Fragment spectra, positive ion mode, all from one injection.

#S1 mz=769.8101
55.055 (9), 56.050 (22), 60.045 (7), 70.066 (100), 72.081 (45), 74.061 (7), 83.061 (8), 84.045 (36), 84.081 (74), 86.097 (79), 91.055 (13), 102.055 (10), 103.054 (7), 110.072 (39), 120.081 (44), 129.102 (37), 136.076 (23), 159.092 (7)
Low-mass fragments fit 159.092 C10H11N2+, 120.081 C8H10N+, 110.072 C5H8N3+, 103.054 C8H7+, 102.055 C4H8NO2+, 91.055 C7H7+, 86.097 C5H12N+, 84.081 C5H10N+, 84.045 C4H6NO+, 83.061 C4H7N2+, 74.061 C3H8NO+, 72.081 C4H10N+, 70.066 C4H8N+, 60.045 C2H6NO+, 56.050 C3H6N+, 55.055 C4H7+. Commonly read as 120.081 (phenylalanine immonium), 110.072 (histidine immonium), 86.097 (leucine or isoleucine immonium), though other structures fit. No formula scored well. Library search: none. Retention time: 2.5 min.

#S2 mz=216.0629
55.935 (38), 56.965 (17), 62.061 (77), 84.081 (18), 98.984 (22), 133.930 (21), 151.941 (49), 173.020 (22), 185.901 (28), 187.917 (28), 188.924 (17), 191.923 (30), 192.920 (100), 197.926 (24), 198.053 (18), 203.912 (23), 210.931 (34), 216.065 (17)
Best ion formula, uncertain: C5H15NO6P+. Much of the strong signal is not assigned to this ion. Retention time: 0.9 min.

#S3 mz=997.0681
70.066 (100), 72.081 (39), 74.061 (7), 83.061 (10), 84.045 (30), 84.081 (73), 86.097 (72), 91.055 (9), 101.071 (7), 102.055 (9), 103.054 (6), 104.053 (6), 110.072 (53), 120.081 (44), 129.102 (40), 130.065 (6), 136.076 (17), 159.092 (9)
Low-mass fragments fit 159.092 C10H11N2+, 130.065 C9H8N+, 120.081 C8H10N+, 110.072 C5H8N3+, 103.054 C8H7+, 102.055 C4H8NO2+, 101.071 C4H9N2O+, 91.055 C7H7+, 86.097 C5H12N+, 84.081 C5H10N+, 84.045 C4H6NO+, 83.061 C4H7N2+, 74.061 C3H8NO+, 72.081 C4H10N+, 70.066 C4H8N+. Commonly read as 120.081 (phenylalanine immonium), 110.072 (histidine immonium), 86.097 (leucine or isoleucine immonium), though other structures fit. No formula scored well. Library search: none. Retention time: 2.5 min.

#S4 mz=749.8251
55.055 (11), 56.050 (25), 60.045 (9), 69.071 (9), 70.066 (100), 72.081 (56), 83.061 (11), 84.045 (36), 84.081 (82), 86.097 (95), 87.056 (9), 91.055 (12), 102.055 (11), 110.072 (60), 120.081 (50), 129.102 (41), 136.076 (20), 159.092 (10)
Low-mass fragments fit 159.092 C10H11N2+, 120.081 C8H10N+, 110.072 C5H8N3+, 102.055 C4H8NO2+, 91.055 C7H7+, 87.056 C3H7N2O+, 86.097 C5H12N+, 84.081 C5H10N+, 84.045 C4H6NO+, 83.061 C4H7N2+, 72.081 C4H10N+, 70.066 C4H8N+, 69.071 C5H9+, 60.045 C2H6NO+, 56.050 C3H6N+, 55.055 C4H7+. Commonly read as 120.081 (phenylalanine immonium), 110.072 (histidine immonium), 86.097 (leucine or isoleucine immonium), though other structures fit. No formula scored well. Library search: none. Retention time: 2.5 min.

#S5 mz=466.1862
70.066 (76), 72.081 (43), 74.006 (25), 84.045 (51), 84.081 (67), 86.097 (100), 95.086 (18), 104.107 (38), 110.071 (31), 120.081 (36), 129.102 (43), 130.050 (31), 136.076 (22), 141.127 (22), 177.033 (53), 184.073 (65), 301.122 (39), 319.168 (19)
Low-mass fragments fit 130.050 C5H8NO3+, 120.081 C8H10N+, 110.071 C5H8N3+, 104.107 C5H14NO+, 95.086 C7H11+, 86.097 C5H12N+, 84.081 C5H10N+, 84.045 C4H6NO+, 72.081 C4H10N+, 70.066 C4H8N+. Commonly read as 120.081 (phenylalanine immonium), 110.071 (histidine immonium), 104.107 (choline), though other structures fit. No formula scored well. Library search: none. Retention time: 2.3 min.

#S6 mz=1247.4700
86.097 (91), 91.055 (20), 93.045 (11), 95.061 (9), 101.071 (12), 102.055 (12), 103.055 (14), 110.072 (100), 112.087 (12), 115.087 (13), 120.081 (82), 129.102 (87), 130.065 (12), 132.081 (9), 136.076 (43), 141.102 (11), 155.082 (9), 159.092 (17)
Low-mass fragments fit 159.092 C10H11N2+, 132.081 C9H10N+, 130.065 C9H8N+, 120.081 C8H10N+, 115.087 C5H11N2O+, 112.087 C5H10N3+, 110.072 C5H8N3+, 103.055 C8H7+, 102.055 C4H8NO2+, 101.071 C4H9N2O+, 95.061 C5H7N2+, 93.045 C5H5N2+, 91.055 C7H7+, 86.097 C5H12N+. Commonly read as 159.092 (tryptophan immonium), 120.081 (phenylalanine immonium), 110.072 (histidine immonium), though other structures fit. No formula scored well. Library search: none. Retention time: 2.5 min.

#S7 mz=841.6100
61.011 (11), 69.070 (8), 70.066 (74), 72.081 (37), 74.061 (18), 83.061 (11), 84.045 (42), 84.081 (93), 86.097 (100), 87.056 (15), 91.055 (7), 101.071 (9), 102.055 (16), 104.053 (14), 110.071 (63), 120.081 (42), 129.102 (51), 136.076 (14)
Low-mass fragments fit 120.081 C8H10N+, 110.071 C5H8N3+, 102.055 C4H8NO2+, 101.071 C4H9N2O+, 91.055 C7H7+, 87.056 C3H7N2O+, 86.097 C5H12N+, 84.081 C5H10N+, 84.045 C4H6NO+, 83.061 C4H7N2+, 74.061 C3H8NO+, 72.081 C4H10N+, 70.066 C4H8N+, 69.070 C5H9+. Commonly read as 120.081 (phenylalanine immonium), 110.071 (histidine immonium), 84.081 (lysine or pipecolate immonium), though other structures fit. No formula scored well. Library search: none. Retention time: 5.7 min.

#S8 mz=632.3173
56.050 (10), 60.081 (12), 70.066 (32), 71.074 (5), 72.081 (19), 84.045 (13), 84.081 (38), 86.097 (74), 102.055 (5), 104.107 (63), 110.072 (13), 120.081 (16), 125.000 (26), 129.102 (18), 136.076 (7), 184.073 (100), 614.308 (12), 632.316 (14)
Neutral losses: H2O to 614.308. Low-mass fragments fit 120.081 C8H10N+, 110.072 C5H8N3+, 104.107 C5H14NO+, 86.097 C5H12N+, 84.081 C5H10N+, 84.045 C4H6NO+, 72.081 C4H10N+, 70.066 C4H8N+, 60.081 C3H10N+, 56.050 C3H6N+. Commonly read as 120.081 (phenylalanine immonium), 104.107 (choline), 84.081 (lysine or pipecolate immonium), though other structures fit. No formula scored well. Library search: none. Retention time: 2.4 min.

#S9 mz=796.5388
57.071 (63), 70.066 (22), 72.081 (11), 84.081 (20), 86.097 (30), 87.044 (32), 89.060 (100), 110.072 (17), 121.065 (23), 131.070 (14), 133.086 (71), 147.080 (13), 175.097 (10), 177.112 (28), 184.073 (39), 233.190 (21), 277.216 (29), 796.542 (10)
Low-mass fragments fit 110.072 C5H8N3+, 89.060 C4H9O2+, 87.044 C4H7O2+, 86.097 C5H12N+, 84.081 C5H10N+, 72.081 C4H10N+, 70.066 C4H8N+, 57.071 C4H9+. Commonly read as 110.072 (histidine immonium), 89.060 (polyethylene glycol unit), 84.081 (lysine or pipecolate immonium), though other structures fit. No formula scored well. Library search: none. Retention time: 2.9 min.

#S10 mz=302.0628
84.045 (39, C4H6NO+), 85.029 (37, C4H5O2+), 86.097 (18, C5H12N+), 98.060 (28, C5H8NO+), 98.985 (26, H4O4P+), 102.092 (23, C5H12NO+), 108.045 (34, C6H6NO+), 120.081 (52, C8H10N+), 126.055 (100, C6H8NO2+), 137.046 (95, C4H9O5+), 138.055 (16, C7H8NO2+), 150.055 (19, C8H8NO2+), 166.086 (25), 168.065 (59), 206.021 (34, C6H9NO5P+ loss of C2H8O4), 248.030 (22), 278.882 (29), 284.052 (33, C8H15NO8P+ loss of H2O)
[M+H]+ of C8H16NO9P; best candidate, uncertain: N-Acetyl-D-Glucosamine 6-Phosphate, CC(=O)NC1C(O)OC(COP(=O)(O)O)C(O)C1O. (p = 0.68). Retention time: 0.6 min.
Possible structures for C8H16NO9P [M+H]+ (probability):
N-Acetyl-D-Glucosamine 6-Phosphate, CC(=O)NC1C(O)OC(COP(=O)(O)O)C(O)C1O 0.68
CC(=O)NC(C=O)C(O)C(O)C(O)COP(=O)(O)O 0.05
not listed 0.27

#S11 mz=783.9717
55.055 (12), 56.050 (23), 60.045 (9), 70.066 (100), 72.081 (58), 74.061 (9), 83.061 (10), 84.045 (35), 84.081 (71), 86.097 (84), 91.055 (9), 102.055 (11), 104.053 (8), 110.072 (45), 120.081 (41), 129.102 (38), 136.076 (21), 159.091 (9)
Low-mass fragments fit 159.091 C10H11N2+, 120.081 C8H10N+, 110.072 C5H8N3+, 102.055 C4H8NO2+, 91.055 C7H7+, 86.097 C5H12N+, 84.081 C5H10N+, 84.045 C4H6NO+, 83.061 C4H7N2+, 74.061 C3H8NO+, 72.081 C4H10N+, 70.066 C4H8N+, 60.045 C2H6NO+, 56.050 C3H6N+, 55.055 C4H7+. Commonly read as 120.081 (phenylalanine immonium), 110.072 (histidine immonium), 84.081 (lysine or pipecolate immonium), though other structures fit. No formula scored well. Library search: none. Retention time: 2.6 min.

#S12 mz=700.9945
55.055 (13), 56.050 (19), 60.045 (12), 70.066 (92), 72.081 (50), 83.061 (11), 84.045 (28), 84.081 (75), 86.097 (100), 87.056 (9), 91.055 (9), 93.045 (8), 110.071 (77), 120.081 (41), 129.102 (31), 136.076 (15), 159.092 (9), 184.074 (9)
Low-mass fragments fit 159.092 C10H11N2+, 120.081 C8H10N+, 110.071 C5H8N3+, 93.045 C5H5N2+, 91.055 C7H7+, 87.056 C3H7N2O+, 86.097 C5H12N+, 84.081 C5H10N+, 84.045 C4H6NO+, 83.061 C4H7N2+, 72.081 C4H10N+, 70.066 C4H8N+, 60.045 C2H6NO+, 56.050 C3H6N+, 55.055 C4H7+. Commonly read as 120.081 (phenylalanine immonium), 110.071 (histidine immonium), 84.081 (lysine or pipecolate immonium), though other structures fit. No formula scored well. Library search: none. Retention time: 5.8 min.

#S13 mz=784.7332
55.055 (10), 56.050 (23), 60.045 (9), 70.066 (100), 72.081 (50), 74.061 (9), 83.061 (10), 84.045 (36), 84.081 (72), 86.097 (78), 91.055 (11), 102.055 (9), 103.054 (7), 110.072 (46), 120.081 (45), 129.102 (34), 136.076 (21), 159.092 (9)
Low-mass fragments fit 159.092 C10H11N2+, 120.081 C8H10N+, 110.072 C5H8N3+, 103.054 C8H7+, 102.055 C4H8NO2+, 91.055 C7H7+, 86.097 C5H12N+, 84.081 C5H10N+, 84.045 C4H6NO+, 83.061 C4H7N2+, 74.061 C3H8NO+, 72.081 C4H10N+, 70.066 C4H8N+, 60.045 C2H6NO+, 56.050 C3H6N+, 55.055 C4H7+. Commonly read as 120.081 (phenylalanine immonium), 110.072 (histidine immonium), 86.097 (leucine or isoleucine immonium), though other structures fit. No formula scored well. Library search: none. Retention time: 2.5 min.

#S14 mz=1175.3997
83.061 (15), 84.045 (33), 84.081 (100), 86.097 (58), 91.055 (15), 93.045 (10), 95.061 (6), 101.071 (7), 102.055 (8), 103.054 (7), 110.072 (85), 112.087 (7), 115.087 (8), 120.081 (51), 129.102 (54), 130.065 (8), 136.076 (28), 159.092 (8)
Low-mass fragments fit 159.092 C10H11N2+, 130.065 C9H8N+, 120.081 C8H10N+, 115.087 C5H11N2O+, 112.087 C5H10N3+, 110.072 C5H8N3+, 103.054 C8H7+, 102.055 C4H8NO2+, 101.071 C4H9N2O+, 95.061 C5H7N2+, 93.045 C5H5N2+, 91.055 C7H7+, 86.097 C5H12N+, 84.081 C5H10N+, 84.045 C4H6NO+, 83.061 C4H7N2+. Commonly read as 120.081 (phenylalanine immonium), 110.072 (histidine immonium), 86.097 (leucine or isoleucine immonium), though other structures fit. No formula scored well. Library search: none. Retention time: 2.4 min.

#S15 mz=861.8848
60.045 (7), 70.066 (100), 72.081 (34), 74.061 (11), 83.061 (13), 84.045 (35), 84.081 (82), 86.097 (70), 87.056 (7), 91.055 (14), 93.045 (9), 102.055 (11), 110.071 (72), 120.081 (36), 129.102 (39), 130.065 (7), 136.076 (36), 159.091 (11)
Low-mass fragments fit 159.091 C10H11N2+, 130.065 C9H8N+, 120.081 C8H10N+, 110.071 C5H8N3+, 102.055 C4H8NO2+, 93.045 C5H5N2+, 91.055 C7H7+, 87.056 C3H7N2O+, 86.097 C5H12N+, 84.081 C5H10N+, 84.045 C4H6NO+, 83.061 C4H7N2+, 74.061 C3H8NO+, 72.081 C4H10N+, 70.066 C4H8N+, 60.045 C2H6NO+. Commonly read as 120.081 (phenylalanine immonium), 110.071 (histidine immonium), 86.097 (leucine or isoleucine immonium), though other structures fit. No formula scored well. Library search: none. Retention time: 2.4 min.

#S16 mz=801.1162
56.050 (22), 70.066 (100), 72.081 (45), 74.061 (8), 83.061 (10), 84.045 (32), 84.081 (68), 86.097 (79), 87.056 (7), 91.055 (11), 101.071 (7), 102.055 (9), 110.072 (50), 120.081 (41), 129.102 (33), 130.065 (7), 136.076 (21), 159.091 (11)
Low-mass fragments fit 159.091 C10H11N2+, 130.065 C9H8N+, 120.081 C8H10N+, 110.072 C5H8N3+, 102.055 C4H8NO2+, 101.071 C4H9N2O+, 91.055 C7H7+, 87.056 C3H7N2O+, 86.097 C5H12N+, 84.081 C5H10N+, 84.045 C4H6NO+, 83.061 C4H7N2+, 74.061 C3H8NO+, 72.081 C4H10N+, 70.066 C4H8N+, 56.050 C3H6N+. Commonly read as 120.081 (phenylalanine immonium), 110.072 (histidine immonium), 86.097 (leucine or isoleucine immonium), though other structures fit. No formula scored well. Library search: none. Retention time: 2.5 min.

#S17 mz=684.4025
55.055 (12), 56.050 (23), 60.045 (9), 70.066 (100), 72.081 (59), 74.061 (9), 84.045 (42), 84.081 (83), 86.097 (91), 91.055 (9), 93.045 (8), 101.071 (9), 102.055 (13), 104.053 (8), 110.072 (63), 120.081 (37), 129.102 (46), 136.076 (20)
Low-mass fragments fit 120.081 C8H10N+, 110.072 C5H8N3+, 102.055 C4H8NO2+, 101.071 C4H9N2O+, 93.045 C5H5N2+, 91.055 C7H7+, 86.097 C5H12N+, 84.081 C5H10N+, 84.045 C4H6NO+, 74.061 C3H8NO+, 72.081 C4H10N+, 70.066 C4H8N+, 60.045 C2H6NO+, 56.050 C3H6N+, 55.055 C4H7+. Commonly read as 120.081 (phenylalanine immonium), 110.072 (histidine immonium), 84.081 (lysine or pipecolate immonium), though other structures fit. No formula scored well. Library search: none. Retention time: 5.8 min.

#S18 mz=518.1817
55.055 (7, C4H7+), 56.050 (13, C3H6N+), 70.066 (100, C4H8N+), 72.081 (46, C4H10N+), 74.061 (10, C3H8NO+), 76.022 (10, C2H6NS+), 84.045 (49, C4H6NO+), 84.081 (70, C5H10N+), 86.097 (55, C5H12N+), 102.055 (15, C4H8NO2+), 105.070 (6, C8H9+), 110.072 (10, C5H8N3+), 120.081 (15, C8H10N+), 129.102 (44, C6H13N2O+), 130.050 (7, C5H8NO3+), 177.033 (8, C5H9N2O3S+), 179.048 (7), 193.123 (7, C12H17O2+)
Best ion formula, uncertain: C21H32N3O10S+. A better scan would help confirm this. (p = 0.74). Retention time: 2.3 min.

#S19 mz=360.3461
57.071 (6, C4H9+), 67.055 (5, C5H7+), 69.070 (3, C5H9+), 70.066 (14, C4H8N+), 71.086 (3, C5H11+), 72.081 (4, C4H10N+), 79.055 (5, C6H7+), 81.070 (3, C6H9+), 84.081 (5, C5H10N+), 86.097 (7, C5H12N+), 88.076 (18, C4H10NO+), 91.055 (3, C7H7+), 93.070 (3, C7H9+), 102.092 (10, C5H12NO+), 132.089 (3), 298.310 (39, C19H40NO+ loss of C2H6O2), 342.214 (4), 360.347 (100, precursor)
The ion is C21H46NO3+. Likely class: Organonitrogen compounds. A better scan would help confirm this. (p = 0.95). Retention time: 2.8 min.

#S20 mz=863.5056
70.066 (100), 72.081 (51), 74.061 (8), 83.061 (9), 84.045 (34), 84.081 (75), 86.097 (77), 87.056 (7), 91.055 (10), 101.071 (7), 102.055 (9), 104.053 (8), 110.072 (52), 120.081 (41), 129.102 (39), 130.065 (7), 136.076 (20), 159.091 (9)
Low-mass fragments fit 159.091 C10H11N2+, 130.065 C9H8N+, 120.081 C8H10N+, 110.072 C5H8N3+, 102.055 C4H8NO2+, 101.071 C4H9N2O+, 91.055 C7H7+, 87.056 C3H7N2O+, 86.097 C5H12N+, 84.081 C5H10N+, 84.045 C4H6NO+, 83.061 C4H7N2+, 74.061 C3H8NO+, 72.081 C4H10N+, 70.066 C4H8N+. Commonly read as 120.081 (phenylalanine immonium), 110.072 (histidine immonium), 84.081 (lysine or pipecolate immonium), though other structures fit. No formula scored well. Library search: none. Retention time: 5.9 min.

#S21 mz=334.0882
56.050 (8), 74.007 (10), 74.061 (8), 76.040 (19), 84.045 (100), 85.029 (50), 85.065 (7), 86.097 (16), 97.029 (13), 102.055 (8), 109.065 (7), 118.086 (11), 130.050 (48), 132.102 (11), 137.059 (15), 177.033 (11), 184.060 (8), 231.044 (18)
Low-mass fragments fit 130.050 C5H8NO3+, 118.086 C5H12NO2+, 109.065 C7H9O+, 102.055 C4H8NO2+, 97.029 C5H5O2+, 86.097 C5H12N+, 85.065 C5H9O+, 85.029 C4H5O2+, 84.045 C4H6NO+, 76.040 C2H6NO2+, 74.061 C3H8NO+, 56.050 C3H6N+. Commonly read as 86.097 (leucine or isoleucine immonium), 84.045 (glutamate or glutamine fragment), though other structures fit. Formula candidates: C12H20N3O4S2+ (score 0.25, explains 100%); C11H16N3O9+ (score 0.08, explains 88%). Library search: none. Retention time: 0.5 min.

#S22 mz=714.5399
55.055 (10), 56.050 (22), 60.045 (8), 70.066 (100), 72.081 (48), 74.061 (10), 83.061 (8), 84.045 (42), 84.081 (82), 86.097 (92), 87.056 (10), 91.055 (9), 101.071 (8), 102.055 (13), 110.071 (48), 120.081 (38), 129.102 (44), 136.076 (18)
Low-mass fragments fit 120.081 C8H10N+, 110.071 C5H8N3+, 102.055 C4H8NO2+, 101.071 C4H9N2O+, 91.055 C7H7+, 87.056 C3H7N2O+, 86.097 C5H12N+, 84.081 C5H10N+, 84.045 C4H6NO+, 83.061 C4H7N2+, 74.061 C3H8NO+, 72.081 C4H10N+, 70.066 C4H8N+, 60.045 C2H6NO+, 56.050 C3H6N+, 55.055 C4H7+. Commonly read as 120.081 (phenylalanine immonium), 110.071 (histidine immonium), 84.081 (lysine or pipecolate immonium), though other structures fit. Formula candidates: C42H72N3O6+ (score 0.08, explains 97%). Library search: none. Retention time: 5.8 min.

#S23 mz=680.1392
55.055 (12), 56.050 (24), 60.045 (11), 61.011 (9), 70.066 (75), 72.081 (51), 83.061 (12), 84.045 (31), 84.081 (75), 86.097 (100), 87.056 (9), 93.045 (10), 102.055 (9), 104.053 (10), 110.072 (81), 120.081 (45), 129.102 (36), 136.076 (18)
Low-mass fragments fit 120.081 C8H10N+, 110.072 C5H8N3+, 102.055 C4H8NO2+, 93.045 C5H5N2+, 87.056 C3H7N2O+, 86.097 C5H12N+, 84.081 C5H10N+, 84.045 C4H6NO+, 83.061 C4H7N2+, 72.081 C4H10N+, 70.066 C4H8N+, 60.045 C2H6NO+, 56.050 C3H6N+, 55.055 C4H7+. Commonly read as 120.081 (phenylalanine immonium), 110.072 (histidine immonium), 84.081 (lysine or pipecolate immonium), though other structures fit. No formula scored well. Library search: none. Retention time: 2.5 min.

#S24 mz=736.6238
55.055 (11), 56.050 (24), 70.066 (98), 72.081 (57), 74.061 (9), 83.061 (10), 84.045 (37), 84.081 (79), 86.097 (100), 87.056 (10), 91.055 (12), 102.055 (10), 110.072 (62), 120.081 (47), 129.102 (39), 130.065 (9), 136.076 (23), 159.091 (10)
Low-mass fragments fit 159.091 C10H11N2+, 130.065 C9H8N+, 120.081 C8H10N+, 110.072 C5H8N3+, 102.055 C4H8NO2+, 91.055 C7H7+, 87.056 C3H7N2O+, 86.097 C5H12N+, 84.081 C5H10N+, 84.045 C4H6NO+, 83.061 C4H7N2+, 74.061 C3H8NO+, 72.081 C4H10N+, 70.066 C4H8N+, 56.050 C3H6N+, 55.055 C4H7+. Commonly read as 120.081 (phenylalanine immonium), 110.072 (histidine immonium), 84.081 (lysine or pipecolate immonium), though other structures fit. No formula scored well. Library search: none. Retention time: 2.5 min.

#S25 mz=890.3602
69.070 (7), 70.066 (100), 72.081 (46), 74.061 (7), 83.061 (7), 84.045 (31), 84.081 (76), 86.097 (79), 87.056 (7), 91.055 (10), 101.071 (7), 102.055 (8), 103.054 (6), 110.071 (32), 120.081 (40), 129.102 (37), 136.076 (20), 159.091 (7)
Low-mass fragments fit 159.091 C10H11N2+, 120.081 C8H10N+, 110.071 C5H8N3+, 103.054 C8H7+, 102.055 C4H8NO2+, 101.071 C4H9N2O+, 91.055 C7H7+, 87.056 C3H7N2O+, 86.097 C5H12N+, 84.081 C5H10N+, 84.045 C4H6NO+, 83.061 C4H7N2+, 74.061 C3H8NO+, 72.081 C4H10N+, 70.066 C4H8N+, 69.070 C5H9+. Commonly read as 120.081 (phenylalanine immonium), 110.071 (histidine immonium), 86.097 (leucine or isoleucine immonium), though other structures fit. No formula scored well. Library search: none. Retention time: 2.4 min.

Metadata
Species: Golden Syrian hamster
Acquired on: Q Exactive Plus
Preparation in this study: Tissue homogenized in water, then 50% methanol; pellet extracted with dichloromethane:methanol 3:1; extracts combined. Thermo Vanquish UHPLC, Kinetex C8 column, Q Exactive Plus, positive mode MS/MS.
Health: infected with Leishmania donovani
Method: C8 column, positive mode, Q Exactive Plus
Material: liver
Treatment: no antibiotics
Title: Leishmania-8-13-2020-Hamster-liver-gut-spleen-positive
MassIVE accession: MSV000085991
